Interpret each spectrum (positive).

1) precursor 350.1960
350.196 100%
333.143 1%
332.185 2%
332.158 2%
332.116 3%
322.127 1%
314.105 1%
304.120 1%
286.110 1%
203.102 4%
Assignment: Mass differences fit H2O to 332.185. No formula scored well. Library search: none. tR 2.7 min.

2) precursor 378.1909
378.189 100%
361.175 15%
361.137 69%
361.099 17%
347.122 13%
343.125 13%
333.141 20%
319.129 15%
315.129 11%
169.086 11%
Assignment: Fragments with one fitting formula: 169.086 C9H13O3+. No formula scored well. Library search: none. tR 2.7 min.

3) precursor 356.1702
356.169 100% (precursor)
338.158 2% (C17H24NO6+)
338.121 4%
338.085 2%
320.111 3%
292.117 2% (C15H18NO5+)
282.133 3% (C14H20NO5+)
224.091 27% (C11H14NO4+)
178.086 3% (C10H12NO2+)
117.054 11% (C5H9O3+)
Assignment: Ion C17H26NO7+, likely [M+H]+ of C17H25NO7; structure open. (p = 0.78). tR 2.8 min.

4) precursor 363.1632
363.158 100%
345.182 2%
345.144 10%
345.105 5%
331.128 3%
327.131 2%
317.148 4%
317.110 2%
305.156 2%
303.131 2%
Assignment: Probably not a sample metabolite as such: calcium adduct ion, CaC14H31N2O4S+. (p = 0.67). tR 3.0 min.

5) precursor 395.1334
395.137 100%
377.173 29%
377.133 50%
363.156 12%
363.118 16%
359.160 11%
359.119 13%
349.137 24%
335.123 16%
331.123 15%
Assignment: Best ion formula, uncertain: C19H23O9+. This spectrum alone may not be enough to confirm it. tR 3.1 min.

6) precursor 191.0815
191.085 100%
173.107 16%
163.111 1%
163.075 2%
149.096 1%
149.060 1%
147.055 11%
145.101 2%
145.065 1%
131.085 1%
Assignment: Best ion formula, uncertain: C10H11N2O2+. tR 3.1 min.

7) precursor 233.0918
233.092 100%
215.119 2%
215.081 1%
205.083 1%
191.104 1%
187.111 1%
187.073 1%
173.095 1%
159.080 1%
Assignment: Best ion formula, uncertain: C12H13N2O3+. This ion alone may not settle the call. tR 3.2 min.

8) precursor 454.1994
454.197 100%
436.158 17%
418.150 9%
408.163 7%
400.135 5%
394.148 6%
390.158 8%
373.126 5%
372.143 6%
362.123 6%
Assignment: No formula scored well. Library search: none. tR 3.2 min.

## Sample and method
Source given for the study: environmental samples
MS platform: LTQ Orbitrap Elite
Study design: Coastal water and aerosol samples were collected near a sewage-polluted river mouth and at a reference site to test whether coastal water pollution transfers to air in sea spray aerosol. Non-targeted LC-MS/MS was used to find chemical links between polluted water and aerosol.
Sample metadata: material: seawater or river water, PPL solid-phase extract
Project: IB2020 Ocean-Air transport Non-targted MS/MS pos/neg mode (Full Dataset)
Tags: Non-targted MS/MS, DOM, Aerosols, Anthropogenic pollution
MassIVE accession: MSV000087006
